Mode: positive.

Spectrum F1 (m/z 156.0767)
Dominant, above 50% of base peak | 67.055 [C5H7+ (CH3N3O2 lost)] 69.045 [C3H5N2+ (C3H5NO2 lost)] 69.071 [C5H9+ (CHN3O2 lost)] 70.066 [C4H8N+ (C2H2N2O2 lost)] 72.045 [C3H6NO+ (C3H4N2O lost)] 95.086 98.048 110.072 [C5H8N3+ (CH2O2 lost)] 112.087 [C5H10N3+ (CO2 lost)] 114.066 [C4H8N3O+ (C2H2O lost)] 139.074 [C6H9N3O+•] 154.097
Major, 20-50% | 55.055 [C4H7+ (C2H3N3O2 lost)] 56.050 [C3H6N+ (C3H4N2O2 lost)] 58.066 [C3H8N+ (C3H2N2O2 lost)] 68.050 [C4H6N+ (C2H4N2O2 lost)] 71.061 [C3H7N2+ (C3H3NO2 lost)] 72.081 [C4H10N+ (C2N2O2 lost)] 81.070 83.050 [C5H7O+ (CH3N3O lost)] 83.061 [C4H7N2+ (C2H3NO2 lost)] 85.077 [C4H9N2+ (C2HNO2 lost)] 86.061 [C4H8NO+ (C2H2N2O lost)] 86.097 87.056 [C3H7N2O+ (C3H3NO lost)] 93.070 95.061 [C5H7N2+ (CH3NO2 lost)] 97.065 97.076 [C5H9N2+ (CHNO2 lost)] 98.072 [C4H8N3+ (C2H2O2 lost)] 109.101 111.092 112.112 113.071 [C5H9N2O+ (HNCO lost)] 114.103 156.078 [C6H10N3O2+ (precursor)]
Interpretation: Ion C6H10N3O2+, likely [M+H]+ of C6H9N3O2; structure open. It comes off at 288 s.

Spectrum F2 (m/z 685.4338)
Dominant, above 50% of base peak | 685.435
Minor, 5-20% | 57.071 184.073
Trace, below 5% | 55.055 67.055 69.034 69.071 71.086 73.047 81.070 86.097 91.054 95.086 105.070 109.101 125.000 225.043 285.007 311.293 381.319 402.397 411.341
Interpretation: Reads as siloxane background ion. A better scan would help confirm this. It comes off at 289 s.

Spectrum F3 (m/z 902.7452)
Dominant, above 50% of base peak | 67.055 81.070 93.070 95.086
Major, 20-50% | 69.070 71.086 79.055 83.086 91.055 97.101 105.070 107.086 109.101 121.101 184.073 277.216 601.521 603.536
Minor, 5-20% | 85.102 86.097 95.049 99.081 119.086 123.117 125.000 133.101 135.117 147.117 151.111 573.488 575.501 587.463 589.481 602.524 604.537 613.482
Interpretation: By mass alone: 147.117 C11H15+, 135.117 C10H15+, 133.101 C10H13+, 123.117 C9H15+, 121.101 C9H13+, 119.086 C9H11+, 109.101 C8H13+, 107.086 C8H11+, 105.070 C8H9+, 99.081 C6H11O+, 97.101 C7H13+, 95.086 C7H11+, 95.049 C6H7O+, 93.070 C7H9+, 91.055 C7H7+, 86.097 C5H12N+, 85.102 C6H13+, 83.086 C6H11+, 81.070 C6H9+, 79.055 C6H7+, 71.086 C5H11+, 69.070 C5H9+, 67.055 C5H7+. Commonly read as 91.055 (benzyl or tropylium), though other structures fit. It comes off at 290 s.

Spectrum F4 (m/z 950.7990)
Dominant, above 50% of base peak | 67.055 [C5H7+] 69.070 [C5H9+] 81.070 [C6H9+] 93.070 [C7H9+] 95.086 [C7H11+] 109.101 [C8H13+]
Major, 20-50% | 71.086 [C5H11+] 79.055 [C6H7+] 83.086 [C6H11+] 91.055 [C7H7+] 97.101 [C7H13+] 107.086 [C8H11+] 121.101 [C9H13+] 135.117 [C10H15+] 493.388 [C30H53O5+] 533.419 [C33H57O5+] 603.535 [C39H71O4+] 615.496
Minor, 5-20% | 95.049 [C6H7O+] 97.065 [C6H9O+] 99.081 [C6H11O+] 105.070 [C8H9+] 119.086 [C9H11+] 123.117 [C9H15+] 133.101 [C10H13+] 149.132 [C11H17+] 151.112 [C10H15O+] 184.074 277.216 [C18H29O2+] 293.211 [C18H29O3+] 491.370 [C37H47+] 494.391 534.425 604.539 616.502 633.511 [C39H69O6+]
Interpretation: Ion formula probably C57H108NO9+. It comes off at 290 s.

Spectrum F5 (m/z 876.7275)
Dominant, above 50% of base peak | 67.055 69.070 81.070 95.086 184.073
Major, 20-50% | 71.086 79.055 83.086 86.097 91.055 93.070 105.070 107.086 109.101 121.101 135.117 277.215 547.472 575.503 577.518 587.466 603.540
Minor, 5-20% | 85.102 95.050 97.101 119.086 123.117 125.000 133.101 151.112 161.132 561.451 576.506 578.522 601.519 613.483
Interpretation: By mass alone: 161.132 C12H17+, 135.117 C10H15+, 133.101 C10H13+, 123.117 C9H15+, 121.101 C9H13+, 119.086 C9H11+, 109.101 C8H13+, 107.086 C8H11+, 105.070 C8H9+, 97.101 C7H13+, 95.086 C7H11+, 95.050 C6H7O+, 93.070 C7H9+, 91.055 C7H7+, 86.097 C5H12N+, 85.102 C6H13+, 83.086 C6H11+, 81.070 C6H9+, 79.055 C6H7+, 71.086 C5H11+, 69.070 C5H9+, 67.055 C5H7+. Commonly read as 91.055 (benzyl or tropylium), though other structures fit. It comes off at 291 s.

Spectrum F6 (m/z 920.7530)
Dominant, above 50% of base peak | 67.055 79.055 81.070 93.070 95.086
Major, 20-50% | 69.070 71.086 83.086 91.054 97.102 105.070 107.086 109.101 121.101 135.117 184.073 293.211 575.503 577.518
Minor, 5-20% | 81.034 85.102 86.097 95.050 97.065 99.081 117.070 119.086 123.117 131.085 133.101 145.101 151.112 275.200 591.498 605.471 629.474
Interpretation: By mass alone: 135.117 C10H15+, 133.101 C10H13+, 131.085 C10H11+, 123.117 C9H15+, 121.101 C9H13+, 119.086 C9H11+, 117.070 C9H9+, 109.101 C8H13+, 107.086 C8H11+, 105.070 C8H9+, 99.081 C6H11O+, 97.102 C7H13+, 97.065 C6H9O+, 95.086 C7H11+, 95.050 C6H7O+, 93.070 C7H9+, 91.054 C7H7+, 86.097 C5H12N+, 85.102 C6H13+, 83.086 C6H11+, 81.070 C6H9+, 81.034 C5H5O+, 79.055 C6H7+, 71.086 C5H11+, 69.070 C5H9+, 67.055 C5H7+. Commonly read as 91.054 (benzyl or tropylium), though other structures fit. It comes off at 291 s.

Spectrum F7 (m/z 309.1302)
Dominant, above 50% of base peak | 309.130 [C14H22NaO6+ (precursor)]
Minor, 5-20% | 59.050 [C3H7O+] 67.055 [C5H7+] 69.071 [C5H9+] 81.070 [C6H9+] 95.086 [C7H11+]
Trace, below 5% | 55.055 [C4H7+] 56.050 57.034 [C3H5O+] 57.071 [C4H9+] 68.050 71.086 [C5H11+] 79.055 [C6H7+] 81.045 83.086 [C6H11+] 85.102 [C6H13+] 91.054 [C7H7+] 93.070 [C7H9+] 95.050 [C6H7O+] 97.065 [C6H9O+] 97.101 [C7H13+] 101.060 [C5H9O2+] 105.070 [C8H9+] 107.086 [C8H11+] 109.065 [C7H9O+] 109.101 [C8H13+] 111.080 [C7H11O+ (C7H11NaO5 lost)] 117.091 [C6H13O2+ (C8H9NaO4 lost)] 119.086 [C9H11+ (C5H11NaO6 lost)] 121.101 [C9H13+ (C5H9NaO6 lost)] 123.117 [C9H15+ (C5H7NaO6 lost)] 125.096 [C8H13O+ (C6H9NaO5 lost)] 135.117 [C10H15+ (C4H7NaO6 lost)] 149.133 [C11H17+ (C3H5NaO6 lost)] 161.096 [C11H13O+ (C3H9NaO5 lost)] 277.216
Interpretation: Tentatively C=C(C)C(=O)OCCOCCOCCOC(=O)C(=C)C (C14H22O6, [M+Na]+). Another ion of the same compound would help confirm this. It comes off at 291 s.

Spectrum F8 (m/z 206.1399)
Dominant, above 50% of base peak | 56.050 [C3H6N+ (C7H10N4 lost)] 73.065 83.061 [C4H7N2+ (C6H9N3 lost)] 95.061 [C5H7N2+ (C5H9N3 lost)] 115.964 122.071 [C6H8N3+ (C4H8N2 lost)] 124.087 [C6H10N3+ (C4H6N2 lost)] 137.082 [C6H9N4+ (C4H7N lost)] 148.087 [C8H10N3+ (C2H6N2 lost)] 163.098 [C8H11N4+ (C2H5N lost)] 164.093 [C7H10N5+ (C3H6 lost)] 165.113 [C8H13N4+ (C2H3N lost)] 206.140 [C10H16N5+ (precursor)]
Major, 20-50% | 67.055 [C5H7+ (C5H9N5 lost)] 68.050 [C4H6N+ (C6H10N4 lost)] 70.066 [C4H8N+ (C6H8N4 lost)] 79.055 [C6H7+ (C4H9N5 lost)] 81.045 [C4H5N2+ (C6H11N3 lost)] 81.070 [C6H9+ (C4H7N5 lost)] 91.055 [C7H7+ (C3H9N5 lost)] 93.070 [C7H9+ (C3H7N5 lost)] 95.086 [C7H11+ (C3H5N5 lost)] 97.076 [C5H9N2+ (C5H7N3 lost)] 98.072 [C4H8N3+ (C6H8N2 lost)] 105.070 107.060 [C6H7N2+ (C4H9N3 lost)] 109.076 [C6H9N2+ (C4H7N3 lost)] 110.072 [C5H8N3+ (C5H8N2 lost)] 112.087 [C5H10N3+ (C5H6N2 lost)] 116.053 136.087 [C7H10N3+ (C3H6N2 lost)] 149.082 [C7H9N4+ (C3H7N lost)] 166.097 166.109 [C7H12N5+ (C3H4 lost)] 179.093 189.113 [C10H13N4+ (NH3 lost)]
Interpretation: Ion formula probably C10H16N5+. It comes off at 292 s.

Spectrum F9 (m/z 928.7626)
Dominant, above 50% of base peak | 67.055 [C5H7+] 79.055 [C6H7+] 81.070 [C6H9+] 93.070 [C7H9+] 95.086 [C7H11+]
Major, 20-50% | 69.070 [C5H9+] 71.086 [C5H11+] 83.086 [C6H11+] 91.055 [C7H7+] 105.070 [C8H9+] 107.086 [C8H11+] 109.101 [C8H13+] 119.086 [C9H11+] 121.101 [C9H13+] 133.101 [C10H13+] 277.216 [C18H29O2+] 599.503 [C39H67O4+] 613.481 [C39H65O5+]
Minor, 5-20% | 95.050 [C6H7O+] 97.101 [C7H13+] 99.081 [C6H11O+] 123.117 [C9H15+] 131.086 [C10H11+] 135.117 [C10H15+] 147.117 [C11H15+] 151.112 [C10H15O+] 161.132 [C12H17+] 184.073 293.211 [C18H29O3+] 353.228 [C27H29+] 600.511 614.486 615.497 629.473 769.594 926.715
Interpretation: Ion formula probably C57H102NO8+. It comes off at 294 s.

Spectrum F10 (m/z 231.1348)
Dominant, above 50% of base peak | 148.087 [C8H10N3+ (C3H5N3 lost)] 149.082 231.137 [C11H15N6+ (precursor)]
Major, 20-50% | 56.050 [C3H6N+ (C8H9N5 lost)] 58.066 [C3H8N+ (C8H7N5 lost)] 68.050 [C4H6N+ (C7H9N5 lost)] 81.045 [C4H5N2+ (C7H10N4 lost)] 95.061 [C5H7N2+ (C6H8N4 lost)] 97.077 [C5H9N2+ (C6H6N4 lost)] 107.061 [C6H7N2+ (C5H8N4 lost)] 108.056 [C5H6N3+ (C6H9N3 lost)] 109.077 [C6H9N2+ (C5H6N4 lost)] 110.072 [C5H8N3+ (C6H7N3 lost)] 120.056 [C6H6N3+ (C5H9N3 lost)] 122.071 [C6H8N3+ (C5H7N3 lost)] 124.087 [C6H10N3+ (C5H5N3 lost)] 134.071 [C7H8N3+ (C4H7N3 lost)] 136.087 [C7H10N3+ (C4H5N3 lost)] 147.066 [C7H7N4+ (C4H8N2 lost)] 151.098 [C7H11N4+ (C4H4N2 lost)] 163.097 [C8H11N4+ (C3H4N2 lost)] 173.082 [C9H9N4+ (C2H6N2 lost)] 187.098 [C10H11N4+ (CH4N2 lost)] 188.092 189.114 [C10H13N4+ (CH2N2 lost)] 190.109 [C9H12N5+ (C2H3N lost)] 229.119 229.141
Minor, 5-20% | 83.061 [C4H7N2+ (C7H8N4 lost)] 91.054 [C7H7+ (C4H8N6 lost)] 95.086 [C7H11+ (C4H4N6 lost)] 105.070 121.076 [C7H9N2+ (C4H6N4 lost)] 146.070 161.082 [C8H9N4+ (C3H6N2 lost)] 175.098 [C9H11N4+ (C2H4N2 lost)]
Interpretation: Ion formula probably C11H15N6+. Another ion of the same compound would help confirm this. It comes off at 294 s.

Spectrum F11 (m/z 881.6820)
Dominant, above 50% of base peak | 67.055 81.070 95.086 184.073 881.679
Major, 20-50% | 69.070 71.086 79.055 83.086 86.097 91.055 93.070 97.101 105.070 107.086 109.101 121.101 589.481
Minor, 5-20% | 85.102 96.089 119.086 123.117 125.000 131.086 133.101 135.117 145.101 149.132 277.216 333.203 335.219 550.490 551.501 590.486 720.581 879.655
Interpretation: By mass alone: 149.132 C11H17+, 145.101 C11H13+, 135.117 C10H15+, 133.101 C10H13+, 131.086 C10H11+, 123.117 C9H15+, 121.101 C9H13+, 119.086 C9H11+, 109.101 C8H13+, 107.086 C8H11+, 105.070 C8H9+, 97.101 C7H13+, 95.086 C7H11+, 93.070 C7H9+, 91.055 C7H7+, 86.097 C5H12N+, 85.102 C6H13+, 83.086 C6H11+, 81.070 C6H9+, 79.055 C6H7+, 71.086 C5H11+, 69.070 C5H9+, 67.055 C5H7+. Commonly read as 91.055 (benzyl or tropylium), though other structures fit. It comes off at 296 s.

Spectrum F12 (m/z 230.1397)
Dominant, above 50% of base peak | 230.140 [C12H16N5+ (precursor)]
Major, 20-50% | 148.087 [C8H10N3+ (C4H6N2 lost)] 149.082 [C7H9N4+ (C5H7N lost)] 188.093 [C9H10N5+ (C3H6 lost)]
Minor, 5-20% | 55.055 [C4H7+ (C8H9N5 lost)] 56.050 [C3H6N+ (C9H10N4 lost)] 58.066 [C3H8N+ (C9H8N4 lost)] 67.055 [C5H7+ (C7H9N5 lost)] 68.050 [C4H6N+ (C8H10N4 lost)] 79.055 [C6H7+ (C6H9N5 lost)] 81.045 [C4H5N2+ (C8H11N3 lost)] 81.070 [C6H9+ (C6H7N5 lost)] 91.054 [C7H7+ (C5H9N5 lost)] 95.061 [C5H7N2+ (C7H9N3 lost)] 95.086 [C7H11+ (C5H5N5 lost)] 97.076 [C5H9N2+ (C7H7N3 lost)] 106.040 [C5H4N3+ (C7H12N2 lost)] 107.061 [C6H7N2+ (C6H9N3 lost)] 108.056 [C5H6N3+ (C7H10N2 lost)] 109.076 [C6H9N2+ (C6H7N3 lost)] 109.101 [C8H13+ (C4H3N5 lost)] 110.072 [C5H8N3+ (C7H8N2 lost)] 120.056 [C6H6N3+ (C6H10N2 lost)] 122.071 [C6H8N3+ (C6H8N2 lost)] 124.087 [C6H10N3+ (C6H6N2 lost)] 134.071 [C7H8N3+ (C5H8N2 lost)] 136.087 [C7H10N3+ (C5H6N2 lost)] 146.071 [C8H8N3+ (C4H8N2 lost)] 147.066 [C7H7N4+ (C5H9N lost)] 161.082 [C8H9N4+ (C4H7N lost)] 163.098 [C8H11N4+ (C4H5N lost)] 173.082 [C9H9N4+ (C3H7N lost)] 187.097 [C10H11N4+ (C2H5N lost)] 189.114 [C10H13N4+ (C2H3N lost)] 190.108 202.109 [C10H12N5+ (C2H4 lost)]
Interpretation: Ion formula probably C12H16N5+. Another ion of the same compound would help confirm this. It comes off at 297 s.

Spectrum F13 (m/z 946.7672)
Dominant, above 50% of base peak | 67.055 [C5H7+] 81.070 [C6H9+] 93.070 [C7H9+] 95.086 [C7H11+]
Major, 20-50% | 69.071 [C5H9+] 71.086 [C5H11+] 79.055 [C6H7+] 83.086 [C6H11+] 91.055 [C7H7+] 105.070 [C8H9+] 107.086 [C8H11+] 109.101 [C8H13+] 121.101 [C9H13+] 293.210 [C18H29O3+] 601.520 [C39H69O4+]
Minor, 5-20% | 81.034 [C5H5O+] 83.050 [C5H7O+] 85.076 95.049 [C6H7O+] 97.102 [C7H13+] 114.066 119.086 [C9H11+] 123.117 [C9H15+] 133.101 [C10H13+] 135.117 [C10H15+] 151.111 [C10H15O+] 184.073 275.200 277.215 603.535 [C39H71O4+] 617.512 619.530 [C39H71O5+] 629.478 [C39H65O6+] 631.489 633.507 645.466
Interpretation: Ion formula probably C57H104NO9+. Another ion of the same compound would help confirm this. It comes off at 297 s.

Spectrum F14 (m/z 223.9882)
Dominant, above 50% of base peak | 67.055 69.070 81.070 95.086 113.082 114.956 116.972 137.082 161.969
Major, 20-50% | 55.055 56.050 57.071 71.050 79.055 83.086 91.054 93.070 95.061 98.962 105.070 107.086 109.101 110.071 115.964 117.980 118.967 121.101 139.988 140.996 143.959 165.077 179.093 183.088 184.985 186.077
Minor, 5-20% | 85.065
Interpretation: By mass alone: 56.050 C3H6N+. It comes off at 297 s.

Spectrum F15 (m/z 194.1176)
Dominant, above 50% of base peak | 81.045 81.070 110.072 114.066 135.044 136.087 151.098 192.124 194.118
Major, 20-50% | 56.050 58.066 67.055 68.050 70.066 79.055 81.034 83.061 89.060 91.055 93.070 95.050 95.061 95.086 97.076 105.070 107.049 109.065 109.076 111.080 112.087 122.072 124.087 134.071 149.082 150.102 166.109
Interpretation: Ion formula probably C11H16NO2+. A better scan would help confirm this. It comes off at 298 s.

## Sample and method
Organism or sample type: Mus musculus
Instrument: Q Exactive
Treatment: vehicle
Latitude and longitude as deposited: 35.19 N, 97.44 W
Extract: methanol-water (1:1)
Material: heart slices
Method: C8 column, positive mode, Q Exactive
Study: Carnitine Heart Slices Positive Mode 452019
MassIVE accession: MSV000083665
